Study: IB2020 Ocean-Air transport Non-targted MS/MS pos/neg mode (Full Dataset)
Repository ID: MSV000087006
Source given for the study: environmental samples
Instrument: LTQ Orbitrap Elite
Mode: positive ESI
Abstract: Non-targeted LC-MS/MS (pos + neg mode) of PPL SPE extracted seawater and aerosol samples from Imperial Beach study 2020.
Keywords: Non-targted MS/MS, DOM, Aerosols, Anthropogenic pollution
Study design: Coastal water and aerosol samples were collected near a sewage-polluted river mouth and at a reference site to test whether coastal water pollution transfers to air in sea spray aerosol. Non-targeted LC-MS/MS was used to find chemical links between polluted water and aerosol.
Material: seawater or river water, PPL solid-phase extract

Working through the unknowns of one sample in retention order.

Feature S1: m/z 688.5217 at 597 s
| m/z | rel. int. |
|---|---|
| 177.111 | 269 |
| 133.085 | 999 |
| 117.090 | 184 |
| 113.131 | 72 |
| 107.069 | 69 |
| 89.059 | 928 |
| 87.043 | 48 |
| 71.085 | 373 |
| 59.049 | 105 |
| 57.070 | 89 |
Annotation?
[M+NH4]+ of C34H70O12; a weak lead is CCCCCCCCCCCCOCCOCCOCCOCCOCCOCCOCCOCCOCCOCCOCCO or something close to it. Likely class: Organooxygen compounds. (p = 0.54).
Ranked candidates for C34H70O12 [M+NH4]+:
- CCCCCCCCCCCCOCCOCCOCCOCCOCCOCCOCCOCCOCCOCCOCCO 0.54
- none of these 0.46
Peak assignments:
- 57.070 = C4H9+
- 59.049 = C3H7O+
- 71.085 = C5H11+
- 87.043 = C4H7O2+
- 89.059 = C4H9O2+
- 107.069 = C4H11O3+
- 113.131 = C8H17+
- 117.090 = C6H13O2+
- 133.085 = C6H13O3+
- 177.111 = C8H17O4+

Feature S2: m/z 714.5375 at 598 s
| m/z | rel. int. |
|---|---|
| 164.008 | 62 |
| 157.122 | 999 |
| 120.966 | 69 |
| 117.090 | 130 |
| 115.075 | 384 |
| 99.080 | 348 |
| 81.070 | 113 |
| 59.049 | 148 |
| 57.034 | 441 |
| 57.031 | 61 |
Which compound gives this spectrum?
By mass alone: 157.122 C9H17O2+, 117.090 C6H13O2+, 115.075 C6H11O2+, 99.080 C6H11O+, 81.070 C6H9+, 59.049 C3H7O+, 57.034 C3H5O+. No confident formula. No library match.

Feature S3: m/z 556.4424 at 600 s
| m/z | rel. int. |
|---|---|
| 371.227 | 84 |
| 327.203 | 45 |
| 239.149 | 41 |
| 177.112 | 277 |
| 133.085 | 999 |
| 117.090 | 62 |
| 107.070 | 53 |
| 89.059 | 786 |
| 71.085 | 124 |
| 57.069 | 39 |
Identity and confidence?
[M+NH4]+ of C28H58O9; a weak lead is Octaethylene glycol monododecyl ether, CCCCCCCCCCCCOCCOCCOCCOCCOCCOCCOCCOCCO or something close to it. Likely class: Organooxygen compounds. (p = 0.70).
Ranked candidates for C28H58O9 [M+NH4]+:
- Octaethylene glycol monododecyl ether, CCCCCCCCCCCCOCCOCCOCCOCCOCCOCCOCCOCCO 0.70
- none of these 0.30
Peak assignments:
- 71.085 = C5H11+
- 89.059 = C4H9O2+
- 107.070 = C4H11O3+
- 117.090 = C6H13O2+
- 133.085 = C6H13O3+
- 177.112 = C8H17O4+
- 371.227 = C16H35O9+

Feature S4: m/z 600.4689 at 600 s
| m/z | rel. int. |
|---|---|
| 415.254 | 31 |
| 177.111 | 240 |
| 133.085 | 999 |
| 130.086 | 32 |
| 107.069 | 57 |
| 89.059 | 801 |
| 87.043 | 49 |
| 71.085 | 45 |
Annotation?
[M+NH4]+ of C30H62O10; probably Polidocanol, CCCCCCCCCCCCOCCOCCOCCOCCOCCOCCOCCOCCOCCO or a near isomer. Likely class: Organooxygen compounds. (p = 0.86).
Ranked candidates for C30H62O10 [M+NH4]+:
- Polidocanol, CCCCCCCCCCCCOCCOCCOCCOCCOCCOCCOCCOCCOCCO 0.86
- none of these 0.14
Peak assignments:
- 71.085 = C5H11+
- 87.043 = C4H7O2+
- 89.059 = C4H9O2+
- 107.069 = C4H11O3+
- 133.085 = C6H13O3+
- 177.111 = C8H17O4+

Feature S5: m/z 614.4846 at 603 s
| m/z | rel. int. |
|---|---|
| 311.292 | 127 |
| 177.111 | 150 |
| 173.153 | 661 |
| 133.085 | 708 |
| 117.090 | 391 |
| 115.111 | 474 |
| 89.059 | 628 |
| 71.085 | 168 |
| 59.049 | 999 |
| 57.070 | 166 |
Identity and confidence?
[M+NH4]+ of C31H64O10; a weak lead is CCCCCCCCCCCCCOCCOCCOCCOCCOCCOCCOCCOCCOCCO or something close to it. Likely class: Organooxygen compounds. (p = 0.52).
Ranked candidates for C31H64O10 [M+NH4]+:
- CCCCCCCCCCCCCOCCOCCOCCOCCOCCOCCOCCOCCOCCO 0.09
- CCCCCCCCCCOCC(C)OCC(C)OCC(C)OCCOCCOCCOCCOCCOCCO 0.07
- CCCCCCCOCC(C)OCC(C)OCC(C)OCC(C)OCC(C)OCC(C)OCCOCCOCCO (in silico) 0.05
- none of these 0.79
Peak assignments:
- 57.070 = C4H9+
- 59.049 = C3H7O+
- 71.085 = C5H11+
- 89.059 = C4H9O2+
- 115.111 = C7H15O+
- 117.090 = C6H13O2+
- 133.085 = C6H13O3+
- 173.153 = C10H21O2+
- 177.111 = C8H17O4+

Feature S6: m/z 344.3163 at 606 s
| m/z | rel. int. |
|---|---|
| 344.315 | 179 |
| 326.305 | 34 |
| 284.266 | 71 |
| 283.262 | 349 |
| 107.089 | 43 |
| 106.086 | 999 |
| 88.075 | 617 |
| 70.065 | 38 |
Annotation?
[M+H]+ of C20H41NO3; probably N,N-bis(2-hydroxyethyl)hexadecanamide, CCCCCCCCCCCCCCCC(=O)N(CCO)CCO or a near isomer. Likely class: Fatty Acyls. (p = 0.78).
Ranked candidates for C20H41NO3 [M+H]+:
- N,N-bis(2-hydroxyethyl)hexadecanamide, CCCCCCCCCCCCCCCC(=O)N(CCO)CCO 0.78
- none of these 0.22
Peak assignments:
- 88.075 = C4H10NO+
- 106.086 = C4H12NO2+
- 283.262 = C18H35O2+ loss of C2H7NO
- 344.315 = C20H42NO3+ precursor

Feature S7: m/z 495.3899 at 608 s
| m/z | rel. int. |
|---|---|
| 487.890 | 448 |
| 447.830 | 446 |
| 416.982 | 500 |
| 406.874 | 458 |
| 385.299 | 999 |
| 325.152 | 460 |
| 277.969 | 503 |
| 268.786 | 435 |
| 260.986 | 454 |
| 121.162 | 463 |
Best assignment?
Composition C26H55O8+; not identified further. A better scan would help confirm this.

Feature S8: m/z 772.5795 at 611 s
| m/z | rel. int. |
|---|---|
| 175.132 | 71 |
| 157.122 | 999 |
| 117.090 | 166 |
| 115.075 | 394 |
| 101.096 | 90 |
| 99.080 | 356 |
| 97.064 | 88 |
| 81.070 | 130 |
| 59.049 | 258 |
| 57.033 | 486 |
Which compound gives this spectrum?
C39H82NO13+; most likely C39H78O13 as [M+NH4]+. No structure assigned. (p = 0.80).
Ranked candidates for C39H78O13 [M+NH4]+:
- C=CCOCC(C)OCC(C)OCC(C)OCC(C)OCC(C)OCC(C)OCC(C)OCC(C)OCC(C)OCC(C)OCC(C)OCC(C)O (in silico) 0.13
- C=CCOC(C)COC(C)COC(C)COC(C)COC(C)COC(C)COC(C)COC(C)COC(C)COC(C)COC(C)COC(C)CO (in silico) 0.06
- none of these 0.81
Peak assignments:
- 57.033 = C3H5O+
- 59.049 = C3H7O+
- 81.070 = C6H9+
- 97.064 = C6H9O+
- 99.080 = C6H11O+
- 101.096 = C6H13O+
- 115.075 = C6H11O2+
- 117.090 = C6H13O2+
- 157.122 = C9H17O2+
- 175.132 = C9H19O3+

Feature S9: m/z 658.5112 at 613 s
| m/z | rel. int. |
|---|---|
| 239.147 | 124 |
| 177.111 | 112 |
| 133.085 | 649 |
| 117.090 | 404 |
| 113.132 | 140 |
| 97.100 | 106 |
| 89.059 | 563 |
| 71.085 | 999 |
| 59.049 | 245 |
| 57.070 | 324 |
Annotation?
[M+NH4]+ of C33H68O11; a weak lead is C13-Alcohol-10-ethoxylate, CCCCCCCCCCCCCOCCOCCOCCOCCOCCOCCOCCOCCOCCOCCO or something close to it. Likely class: Organooxygen compounds. (p = 0.52).
Ranked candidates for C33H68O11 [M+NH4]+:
- C13-Alcohol-10-ethoxylate, CCCCCCCCCCCCCOCCOCCOCCOCCOCCOCCOCCOCCOCCOCCO 0.20
- CC(C)CCCCCCCCCCOCCOCCOCCOCCOCCOCCOCCOCCOCCOCCO 0.04
- none of these 0.76
Peak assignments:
- 57.070 = C4H9+
- 59.049 = C3H7O+
- 71.085 = C5H11+
- 89.059 = C4H9O2+
- 97.100 = C7H13+
- 113.132 = C8H17+
- 117.090 = C6H13O2+
- 133.085 = C6H13O3+
- 177.111 = C8H17O4+
- 239.147 = C10H23O6+

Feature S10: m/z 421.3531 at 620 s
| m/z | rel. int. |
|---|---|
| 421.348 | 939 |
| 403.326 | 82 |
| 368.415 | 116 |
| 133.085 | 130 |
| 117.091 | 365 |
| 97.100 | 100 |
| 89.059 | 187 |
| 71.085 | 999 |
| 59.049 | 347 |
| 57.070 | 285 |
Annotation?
Formula candidates: C23H49O6+ (score 0.82, explains 71%). If right, neutral C23H48O6, [M+H]+. Assuming C23H49O6+: assigned ions: 117.091 C6H13O2+, 97.100 C7H13+, 71.085 C5H11+, 59.049 C3H7O+, 57.070 C4H9+. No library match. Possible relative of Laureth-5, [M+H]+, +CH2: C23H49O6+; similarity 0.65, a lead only.

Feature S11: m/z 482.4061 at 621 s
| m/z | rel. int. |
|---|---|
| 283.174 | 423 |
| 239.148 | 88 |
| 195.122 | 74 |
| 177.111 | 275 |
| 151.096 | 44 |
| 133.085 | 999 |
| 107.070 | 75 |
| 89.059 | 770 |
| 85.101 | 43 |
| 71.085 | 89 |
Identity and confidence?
C25H56NO7+; most likely C25H52O7 as [M+NH4]+. No structure assigned. Likely class: Organooxygen compounds. (p = 0.89).
Ranked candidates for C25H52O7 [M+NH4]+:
- CCCCCCCCCCCCCOCCOCCOCCOCCOCCOCCO 0.27
- CCCCCCCCCCCC(C)OCCOCCOCCOCCOCCOCCO (in silico) 0.08
- none of these 0.65
Peak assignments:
- 71.085 = C5H11+
- 85.101 = C6H13+
- 107.070 = C4H11O3+
- 151.096 = C6H15O4+
- 195.122 = C8H19O5+
- 239.148 = C10H23O6+
- 283.174 = C12H27O7+

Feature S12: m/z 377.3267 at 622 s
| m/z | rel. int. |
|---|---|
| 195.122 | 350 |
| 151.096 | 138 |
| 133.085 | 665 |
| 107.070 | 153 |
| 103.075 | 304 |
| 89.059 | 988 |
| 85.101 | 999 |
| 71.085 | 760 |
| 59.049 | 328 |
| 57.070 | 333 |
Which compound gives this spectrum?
[M+H]+ of C21H44O5; a weak lead is 2-[2-[2-(2-tridecoxyethoxy)ethoxy]ethoxy]ethanol, CCCCCCCCCCCCCOCCOCCOCCOCCO or something close to it. Likely class: Organooxygen compounds. (p = 0.51).
Ranked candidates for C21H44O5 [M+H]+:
- 2-[2-[2-(2-tridecoxyethoxy)ethoxy]ethoxy]ethanol, CCCCCCCCCCCCCOCCOCCOCCOCCO 0.35
- none of these 0.65
Peak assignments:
- 57.070 = C4H9+
- 59.049 = C3H7O+
- 71.085 = C5H11+
- 85.101 = C6H13+
- 103.075 = C5H11O2+
- 107.070 = C4H11O3+
- 151.096 = C6H15O4+
- 195.122 = C8H19O5+

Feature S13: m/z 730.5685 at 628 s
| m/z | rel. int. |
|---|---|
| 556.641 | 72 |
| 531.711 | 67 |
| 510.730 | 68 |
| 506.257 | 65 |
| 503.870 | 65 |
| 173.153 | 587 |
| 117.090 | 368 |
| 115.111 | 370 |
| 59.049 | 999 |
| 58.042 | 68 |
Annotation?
C37H80NO12+; most likely C37H76O12 as [M+NH4]+. No structure assigned. Likely class: Organooxygen compounds. (p = 0.85).
Ranked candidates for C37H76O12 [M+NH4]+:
- CCCCOCC(C)OCC(C)OCC(C)OCC(C)OCC(C)OCC(C)OCC(C)OCC(C)OCC(C)OCC(C)OCC(C)O 0.35
- CCCCOC(C)COC(C)COC(C)COC(C)COC(C)COC(C)COC(C)COC(C)COC(C)COC(C)COC(C)CO 0.20
- CCCCOCCCOCCCOCCCOCCCOCCCOCCCOCCCOCCCOCCCOCCCOCCCO 0.03
- none of these 0.42
Peak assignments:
- 59.049 = C3H7O+
- 115.111 = C7H15O+
- 117.090 = C6H13O2+
- 173.153 = C10H21O2+

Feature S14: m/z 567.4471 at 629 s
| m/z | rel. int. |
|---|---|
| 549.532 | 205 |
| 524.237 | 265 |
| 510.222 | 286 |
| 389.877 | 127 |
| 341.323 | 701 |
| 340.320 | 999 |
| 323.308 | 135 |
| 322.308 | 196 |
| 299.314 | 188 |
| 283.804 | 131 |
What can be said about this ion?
Composition C30H63O9+; not identified further. A better scan would help confirm this.

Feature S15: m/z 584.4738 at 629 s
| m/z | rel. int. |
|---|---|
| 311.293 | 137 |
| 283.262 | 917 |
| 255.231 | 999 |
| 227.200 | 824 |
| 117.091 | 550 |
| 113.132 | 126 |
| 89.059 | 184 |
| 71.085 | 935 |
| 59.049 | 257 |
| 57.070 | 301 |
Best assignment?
Tentative composition C30H66NO9+. (p = 0.58).
Ranked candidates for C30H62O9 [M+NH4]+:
- CCCCCCCCCCCCOCC(C)OCC(C)OCCOCCOCCOCCOCCOCCO 0.30
- CCCCCCCCCCCCCCOCCOCCOCCOCCOCCOCCOCCOCCO 0.12
- none of these 0.58
Peak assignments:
- 57.070 = C4H9+
- 59.049 = C3H7O+
- 71.085 = C5H11+
- 89.059 = C4H9O2+
- 113.132 = C8H17+
- 117.091 = C6H13O2+
- 227.200 = C14H27O2+
- 255.231 = C16H31O2+
- 283.262 = C18H35O2+
- 311.293 = C20H39O2+

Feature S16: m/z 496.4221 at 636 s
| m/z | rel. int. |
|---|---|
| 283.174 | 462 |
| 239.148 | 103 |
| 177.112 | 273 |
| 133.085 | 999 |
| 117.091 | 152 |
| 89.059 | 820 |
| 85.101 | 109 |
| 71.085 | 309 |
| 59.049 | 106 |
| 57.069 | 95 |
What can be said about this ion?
C26H58NO7+; most likely C26H54O7 as [M+NH4]+. No structure assigned. (p = 0.87).
Ranked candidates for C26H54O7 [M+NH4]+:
- 3,6,9,12,15,18-Hexaoxadotriacontan-1-ol, CCCCCCCCCCCCCCOCCOCCOCCOCCOCCOCCO 0.30
- CCCCCCCCCCCCC(C)OCCOCCOCCOCCOCCOCCO (in silico) 0.07
- none of these 0.63
Peak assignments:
- 57.069 = C4H9+
- 59.049 = C3H7O+
- 71.085 = C5H11+
- 85.101 = C6H13+
- 117.091 = C6H13O2+
- 239.148 = C10H23O6+
- 283.174 = C12H27O7+

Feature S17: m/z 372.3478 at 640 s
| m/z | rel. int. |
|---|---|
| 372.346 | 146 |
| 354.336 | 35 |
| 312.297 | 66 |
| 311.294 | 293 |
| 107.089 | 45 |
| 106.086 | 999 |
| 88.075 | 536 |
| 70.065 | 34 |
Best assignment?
[M+H]+ of C22H45NO3; probably N,N-bis(2-hydroxyethyl)octadecanamide, CCCCCCCCCCCCCCCCCC(=O)N(CCO)CCO or a near isomer. Likely class: Fatty Acyls. (p = 0.77).
Ranked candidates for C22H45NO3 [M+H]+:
- N,N-bis(2-hydroxyethyl)octadecanamide, CCCCCCCCCCCCCCCCCC(=O)N(CCO)CCO 0.77
- none of these 0.23
Peak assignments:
- 88.075 = C4H10NO+
- 106.086 = C4H12NO2+
- 311.294 = C20H39O2+ loss of C2H7NO
- 372.346 = C22H46NO3+ precursor

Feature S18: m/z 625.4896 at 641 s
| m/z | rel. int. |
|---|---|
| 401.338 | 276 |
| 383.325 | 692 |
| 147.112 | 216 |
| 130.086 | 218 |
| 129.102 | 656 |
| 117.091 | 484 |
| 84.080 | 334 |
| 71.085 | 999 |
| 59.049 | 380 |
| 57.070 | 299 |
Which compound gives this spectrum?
Tentative composition C34H65N4O6+. (p = 0.58).
Peak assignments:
- 57.070 = C4H9+
- 59.049 = C3H7O+
- 71.085 = C5H11+
- 84.080 = C5H10N+
- 117.091 = C6H13O2+
- 129.102 = C6H13N2O+
- 130.086 = C6H12NO2+
- 147.112 = C6H15N2O2+
- 383.325 = C22H43N2O3+
- 401.338 = C25H43N3O+•

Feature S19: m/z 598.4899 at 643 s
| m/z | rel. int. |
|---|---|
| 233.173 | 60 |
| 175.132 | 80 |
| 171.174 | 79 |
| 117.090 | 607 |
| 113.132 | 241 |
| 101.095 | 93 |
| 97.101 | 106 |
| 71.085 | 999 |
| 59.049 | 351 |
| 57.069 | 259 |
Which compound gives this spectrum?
C31H68NO9+; most likely C31H64O9 as [M+NH4]+. No structure assigned. Likely class: Organooxygen compounds. (p = 0.90).
Peak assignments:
- 57.069 = C4H9+
- 59.049 = C3H7O+
- 71.085 = C5H11+
- 97.101 = C7H13+
- 101.095 = C6H13O+
- 113.132 = C8H17+
- 117.090 = C6H13O2+
- 171.174 = C11H23O+
- 175.132 = C9H19O3+

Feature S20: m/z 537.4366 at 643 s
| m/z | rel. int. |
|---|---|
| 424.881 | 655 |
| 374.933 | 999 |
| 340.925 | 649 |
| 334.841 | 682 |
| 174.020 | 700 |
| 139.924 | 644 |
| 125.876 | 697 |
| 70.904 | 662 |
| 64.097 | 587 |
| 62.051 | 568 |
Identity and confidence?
Tentative composition C29H61O8+. A better scan would help confirm this.

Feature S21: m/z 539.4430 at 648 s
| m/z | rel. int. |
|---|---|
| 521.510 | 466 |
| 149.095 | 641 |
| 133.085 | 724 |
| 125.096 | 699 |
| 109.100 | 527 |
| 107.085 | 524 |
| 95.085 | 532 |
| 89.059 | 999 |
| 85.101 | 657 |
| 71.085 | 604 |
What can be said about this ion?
By mass alone: 149.095 C10H13O+, 133.085 C6H13O3+, 125.096 C8H13O+, 109.100 C8H13+, 107.085 C8H11+, 95.085 C7H11+, 89.059 C4H9O2+, 85.101 C6H13+, 71.085 C5H11+. Commonly read as 133.085 (polyethylene glycol unit), 89.059 (polyethylene glycol unit), though other structures fit. No confident formula. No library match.

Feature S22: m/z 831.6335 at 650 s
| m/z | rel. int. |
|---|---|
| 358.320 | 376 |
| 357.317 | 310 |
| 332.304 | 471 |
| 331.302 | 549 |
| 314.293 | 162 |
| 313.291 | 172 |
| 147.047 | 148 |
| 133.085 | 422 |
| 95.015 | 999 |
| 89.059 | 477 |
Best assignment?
By mass alone: 133.085 C6H13O3+, 89.059 C4H9O2+. Commonly read as 133.085 (polyethylene glycol unit), 89.059 (polyethylene glycol unit), though other structures fit. No confident formula. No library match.

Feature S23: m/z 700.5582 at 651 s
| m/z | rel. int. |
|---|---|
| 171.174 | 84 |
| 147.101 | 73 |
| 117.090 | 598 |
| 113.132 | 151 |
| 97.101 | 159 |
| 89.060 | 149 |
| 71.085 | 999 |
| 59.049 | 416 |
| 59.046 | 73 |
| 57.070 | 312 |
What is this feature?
Tentative composition C36H78NO11+. (p = 0.73).
Peak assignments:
- 57.070 = C4H9+
- 59.049 = C3H7O+
- 71.085 = C5H11+
- 89.060 = C4H9O2+
- 97.101 = C7H13+
- 113.132 = C8H17+
- 117.090 = C6H13O2+
- 147.101 = C7H15O3+
- 171.174 = C11H23O+

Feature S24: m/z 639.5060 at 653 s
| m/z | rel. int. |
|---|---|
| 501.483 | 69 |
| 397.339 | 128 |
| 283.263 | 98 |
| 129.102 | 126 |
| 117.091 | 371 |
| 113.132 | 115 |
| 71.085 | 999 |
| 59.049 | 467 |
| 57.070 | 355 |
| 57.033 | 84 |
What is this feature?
By mass alone: 129.102 C6H13N2O+, 117.091 C6H13O2+, 113.132 C8H17+, 71.085 C5H11+, 59.049 C3H7O+, 57.070 C4H9+, 57.033 C3H5O+. No confident formula. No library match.

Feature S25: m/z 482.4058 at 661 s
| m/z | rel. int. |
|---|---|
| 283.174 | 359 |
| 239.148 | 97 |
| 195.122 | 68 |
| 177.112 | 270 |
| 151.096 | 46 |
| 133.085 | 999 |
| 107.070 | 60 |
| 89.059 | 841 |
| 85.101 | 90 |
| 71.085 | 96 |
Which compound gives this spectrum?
C25H56NO7+; most likely C25H52O7 as [M+NH4]+. No structure assigned. Likely class: Organooxygen compounds. (p = 0.88).
Ranked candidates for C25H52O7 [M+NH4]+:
- CCCCCCCCCCCCCOCCOCCOCCOCCOCCOCCO 0.27
- CCCCCCCCCCCC(C)OCCOCCOCCOCCOCCOCCO (in silico) 0.08
- none of these 0.65
Peak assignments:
- 71.085 = C5H11+
- 85.101 = C6H13+
- 107.070 = C4H11O3+
- 151.096 = C6H15O4+
- 195.122 = C8H19O5+
- 239.148 = C10H23O6+
- 283.174 = C12H27O7+

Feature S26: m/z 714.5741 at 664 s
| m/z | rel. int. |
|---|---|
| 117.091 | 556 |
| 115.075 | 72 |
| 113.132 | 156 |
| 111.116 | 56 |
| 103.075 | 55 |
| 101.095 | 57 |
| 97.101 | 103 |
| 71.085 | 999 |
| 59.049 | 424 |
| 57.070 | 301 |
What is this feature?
C37H80NO11+; most likely C37H76O11 as [M+NH4]+. No structure assigned. Likely class: Organooxygen compounds. (p = 0.73).
Peak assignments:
- 57.070 = C4H9+
- 59.049 = C3H7O+
- 71.085 = C5H11+
- 97.101 = C7H13+
- 101.095 = C6H13O+
- 103.075 = C5H11O2+
- 111.116 = C8H15+
- 113.132 = C8H17+
- 115.075 = C6H11O2+
- 117.091 = C6H13O2+

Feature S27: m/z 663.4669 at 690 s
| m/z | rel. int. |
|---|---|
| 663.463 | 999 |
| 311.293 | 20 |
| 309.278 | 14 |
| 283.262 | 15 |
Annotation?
[M+Na]+ of C33H68O11; a weak lead is C13-Alcohol-10-ethoxylate, CCCCCCCCCCCCCOCCOCCOCCOCCOCCOCCOCCOCCOCCOCCO or something close to it. Likely class: Organooxygen compounds. Another ion of the same compound would help confirm this. (p = 0.51).
Peak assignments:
- 283.262 = C18H35O2+
- 309.278 = C20H37O2+
- 311.293 = C20H39O2+
- 663.463 = C33H68NaO11+ precursor

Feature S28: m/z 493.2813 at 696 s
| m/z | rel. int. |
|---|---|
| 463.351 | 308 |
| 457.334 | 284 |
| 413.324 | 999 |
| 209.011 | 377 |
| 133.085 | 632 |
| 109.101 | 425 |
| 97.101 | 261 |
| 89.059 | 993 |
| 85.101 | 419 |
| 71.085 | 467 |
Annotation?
C22H46NaO8S+; most likely C22H46O8S as [M+Na]+. No structure assigned. A better scan would help confirm this. (p = 0.87).
Peak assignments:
- 71.085 = C5H11+
- 85.101 = C6H13+
- 89.059 = C4H9O2+
- 97.101 = C7H13+
- 109.101 = C8H13+
- 133.085 = C6H13O3+
- 209.011 = C6H9O6S+

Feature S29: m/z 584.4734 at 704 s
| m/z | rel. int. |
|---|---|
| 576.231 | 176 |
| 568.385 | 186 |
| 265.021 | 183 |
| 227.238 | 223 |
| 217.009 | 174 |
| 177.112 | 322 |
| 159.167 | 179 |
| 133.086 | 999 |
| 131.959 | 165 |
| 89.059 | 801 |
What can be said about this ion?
C30H66NO9+; most likely C30H62O9 as [M+NH4]+. No structure assigned. (p = 0.81).
Ranked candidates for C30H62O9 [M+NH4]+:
- CCCCCCCCCCCCCCOCCOCCOCCOCCOCCOCCOCCOCCO 0.43
- CCCCCCCCOCCOCCOCCOCCOCCOCCOCCOCCOCCCCCC 0.13
- CCCCCCCOCCOCCOCCOCCOCCOCCOCCOCCOCCCCCCC 0.12
- none of these 0.32
Peak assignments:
- 89.059 = C4H9O2+
- 133.086 = C6H13O3+
- 177.112 = C8H17O4+

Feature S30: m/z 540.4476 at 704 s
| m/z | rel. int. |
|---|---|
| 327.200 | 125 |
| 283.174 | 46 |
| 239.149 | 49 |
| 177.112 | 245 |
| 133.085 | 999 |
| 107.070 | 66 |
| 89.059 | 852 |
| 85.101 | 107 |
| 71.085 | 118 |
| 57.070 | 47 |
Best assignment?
[M+NH4]+ of C28H58O8; a weak lead is CCCCCCCCCCCCCCOCCOCCOCCOCCOCCOCCOCCO or something close to it. Likely class: Organooxygen compounds. (p = 0.58).
Ranked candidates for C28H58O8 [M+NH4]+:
- CCCCCCCCCCCCCCOCCOCCOCCOCCOCCOCCOCCO 0.58
- none of these 0.42
Peak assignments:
- 57.070 = C4H9+
- 71.085 = C5H11+
- 85.101 = C6H13+
- 107.070 = C4H11O3+
- 239.149 = C10H23O6+
- 283.174 = C12H27O7+
- 327.200 = C14H31O8+
